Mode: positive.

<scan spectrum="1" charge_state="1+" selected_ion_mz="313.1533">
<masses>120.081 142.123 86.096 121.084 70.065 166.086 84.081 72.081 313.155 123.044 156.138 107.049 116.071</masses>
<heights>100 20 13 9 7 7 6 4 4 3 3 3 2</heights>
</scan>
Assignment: Likely Phe-Phe, NC(Cc1ccccc1)C(=O)NC(Cc1ccccc1)C(=O)O or a close isomer (C18H20N2O3, [M+H]+). Class: Carboxylic acids and derivatives. Estimated probability 0.87. RT 2.5 min.
Assigned peaks: 70.065: C4H8N+; 72.081: C4H10N+; 84.081: C5H10N+; 86.096: C5H12N+; 120.081: C8H10N+; 142.123: C8H16NO+; 166.086: C9H12NO2+; 313.155: precursor
Chance of each structure for C18H20N2O3 [M+H]+: Phe-Phe, NC(Cc1ccccc1)C(=O)NC(Cc1ccccc1)C(=O)O: 0.87; not listed: 0.13

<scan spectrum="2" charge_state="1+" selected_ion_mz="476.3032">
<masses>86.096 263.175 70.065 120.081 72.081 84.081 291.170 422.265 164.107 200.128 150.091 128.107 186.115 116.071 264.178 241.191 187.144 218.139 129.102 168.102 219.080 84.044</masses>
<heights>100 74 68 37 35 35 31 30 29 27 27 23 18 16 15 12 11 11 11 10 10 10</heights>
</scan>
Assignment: Fragments with one fitting formula: 120.081 C8H10N+, 116.071 C5H10NO2+, 86.096 C5H12N+, 84.081 C5H10N+, 84.044 C4H6NO+, 72.081 C4H10N+, 70.065 C4H8N+. Possible markers: 120.081 (phenylalanine immonium), 86.096 (leucine or isoleucine immonium), 84.081 (lysine or pipecolate immonium). No confident formula. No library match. RT 2.5 min.

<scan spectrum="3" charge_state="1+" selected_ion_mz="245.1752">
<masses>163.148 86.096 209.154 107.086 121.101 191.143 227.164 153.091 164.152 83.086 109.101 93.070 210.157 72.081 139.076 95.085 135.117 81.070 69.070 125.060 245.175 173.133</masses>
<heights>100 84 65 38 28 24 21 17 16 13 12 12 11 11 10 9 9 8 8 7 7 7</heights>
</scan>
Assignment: Mass differences fit H2O to 227.164, 2 H2O to 209.154, 3 H2O to 191.143. Fragments with one fitting formula: 109.101 C8H13+, 95.085 C7H11+, 86.096 C5H12N+, 83.086 C6H11+, 81.070 C6H9+, 72.081 C4H10N+, 69.070 C5H9+. Possible markers: 86.096 (leucine or isoleucine immonium). No confident formula. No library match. RT 2.5 min.

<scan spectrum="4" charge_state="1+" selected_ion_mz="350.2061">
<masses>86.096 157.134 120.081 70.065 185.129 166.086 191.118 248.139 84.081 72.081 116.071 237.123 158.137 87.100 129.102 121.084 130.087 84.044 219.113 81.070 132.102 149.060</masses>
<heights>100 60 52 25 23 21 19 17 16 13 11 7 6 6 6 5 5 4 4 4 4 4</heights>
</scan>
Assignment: Ion C18H28N3O4+, likely [M+H]+ of C18H27N3O4; structure open. Class: Polypeptides. Estimated probability 0.98. RT 2.5 min.
Assigned peaks: 70.065: C4H8N+; 72.081: C4H10N+; 81.070: C6H9+; 84.044: C4H6NO+; 84.081: C5H10N+; 86.096: C5H12N+; 116.071: C5H10NO2+; 120.081: C8H10N+; 129.102: C6H13N2O+; 130.087: C6H12NO2+; 132.102: C6H14NO2+; 149.060: C9H9O2+; 157.134: C8H17N2O+; 166.086: C9H12NO2+; 185.129: C9H17N2O2+; 191.118: C11H15N2O+; 219.113: C12H15N2O2+; 237.123: C12H17N2O3+; 248.139: C13H18N3O2+
Chance of each structure for C18H27N3O4 [M+H]+: Ala-Ile-Phe, CCC(C)C(NC(=O)C(C)N)C(=O)NC(Cc1ccccc1)C(=O)O: 0.08; Leu-Ala-Phe, CC(C)CC(N)C(=O)NC(C)C(=O)NC(Cc1ccccc1)C(=O)O: 0.05; not listed: 0.87

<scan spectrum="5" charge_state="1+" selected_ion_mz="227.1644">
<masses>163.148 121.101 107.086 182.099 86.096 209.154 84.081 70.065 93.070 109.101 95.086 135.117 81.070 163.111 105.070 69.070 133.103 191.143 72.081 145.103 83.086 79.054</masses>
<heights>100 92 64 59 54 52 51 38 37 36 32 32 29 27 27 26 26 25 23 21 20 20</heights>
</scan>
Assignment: Mass differences fit H2O to 209.154, 2 H2O to 191.143, CH2O2 + H2O to 163.148. Fragments with one fitting formula: 163.148 C12H19+, 135.117 C10H15+, 109.101 C8H13+, 107.086 C8H11+, 95.086 C7H11+, 93.070 C7H9+, 83.086 C6H11+, 81.070 C6H9+, 79.054 C6H7+, 69.070 C5H9+. No confident formula. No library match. RT 2.5 min.

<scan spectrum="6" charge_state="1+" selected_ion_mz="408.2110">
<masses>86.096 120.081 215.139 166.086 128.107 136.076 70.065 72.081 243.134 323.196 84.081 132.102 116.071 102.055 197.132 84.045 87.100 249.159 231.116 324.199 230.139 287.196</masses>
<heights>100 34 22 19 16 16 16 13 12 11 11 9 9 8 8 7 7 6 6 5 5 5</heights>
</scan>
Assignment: Tentatively Ile-Glu-Phe, CCC(C)C(N)C(=O)NC(CCC(=O)O)C(=O)NC(Cc1ccccc1)C(=O)O or a related isomer (C20H29N3O6, [M+H]+). Estimated probability 0.52. RT 2.5 min.
Assigned peaks: 70.065: C4H8N+; 72.081: C4H10N+; 84.045: C4H6NO+; 84.081: C5H10N+; 86.096: C5H12N+; 102.055: C4H8NO2+; 116.071: C5H10NO2+; 120.081: C8H10N+; 128.107: C7H14NO+; 132.102: C6H14NO2+; 136.076: C8H10NO+; 166.086: C9H12NO2+; 197.132: C15H17+; 215.139: C10H19N2O3+; 230.139: C11H20NO4+; 231.116: C18H15+; 243.134: C11H19N2O4+; 249.159: C14H21N2O2+; 287.196: C14H27N2O4+; 323.196: C17H27N2O4+ (C3H3NO2 lost)
Chance of each structure for C20H29N3O6 [M+H]+: Ile-Glu-Phe, CCC(C)C(N)C(=O)NC(CCC(=O)O)C(=O)NC(Cc1ccccc1)C(=O)O: 0.34; Leu-Glu-Phe, CC(C)CC(N)C(=O)NC(CCC(=O)O)C(=O)NC(Cc1ccccc1)C(=O)O: 0.09; Glu-Ile-Phe, CCC(C)C(NC(=O)C(N)CCC(=O)O)C(=O)NC(Cc1ccccc1)C(=O)O: 0.04; not listed: 0.53

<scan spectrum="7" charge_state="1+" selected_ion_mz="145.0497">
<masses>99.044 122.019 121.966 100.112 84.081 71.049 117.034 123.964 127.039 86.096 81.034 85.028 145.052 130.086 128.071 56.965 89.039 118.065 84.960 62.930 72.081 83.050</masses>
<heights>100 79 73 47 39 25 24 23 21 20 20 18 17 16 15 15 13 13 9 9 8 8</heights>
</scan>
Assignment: Mass differences fit H2O to 127.039, CH2O2 to 99.044, CH2O2 + H2O to 81.034, C2H2O3 to 71.049. Fragments with one fitting formula: 85.028 C4H5O2+, 83.050 C5H7O+. No confident formula. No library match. RT 2.5 min.

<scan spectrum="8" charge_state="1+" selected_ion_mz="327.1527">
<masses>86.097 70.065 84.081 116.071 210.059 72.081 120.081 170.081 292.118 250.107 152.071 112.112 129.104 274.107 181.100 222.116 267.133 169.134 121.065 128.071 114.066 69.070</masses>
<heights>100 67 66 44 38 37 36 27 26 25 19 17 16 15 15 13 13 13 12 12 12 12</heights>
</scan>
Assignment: Mass differences fit H2O + NH3 to 292.118, C2H4O2 to 267.133. Fragments with one fitting formula: 120.081 C8H10N+, 116.071 C5H10NO2+, 112.112 C7H14N+, 86.097 C5H12N+, 84.081 C5H10N+, 72.081 C4H10N+, 70.065 C4H8N+, 69.070 C5H9+. Possible markers: 120.081 (phenylalanine immonium), 86.097 (leucine or isoleucine immonium), 84.081 (lysine or pipecolate immonium). No confident formula. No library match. RT 2.5 min.

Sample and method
Organism: Mus musculus
Mass spectrometer: Q-Exactive
Preparation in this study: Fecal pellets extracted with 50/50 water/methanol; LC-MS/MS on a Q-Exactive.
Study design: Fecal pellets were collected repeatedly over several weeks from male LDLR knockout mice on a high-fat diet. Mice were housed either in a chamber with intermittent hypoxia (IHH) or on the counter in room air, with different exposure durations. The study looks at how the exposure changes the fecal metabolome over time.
This injection: extract: 50/50 water/methanol; time: collection 1; treatment: room air control; medium: high-fat diet; setting: On counter; latitude and longitude as deposited: 32.84 N, 117.26 W; cage: 3; material: feces; dose: 8 weeks; genotype: LDLR knockout
Data set: Mouse Fecal Metabolites
Repository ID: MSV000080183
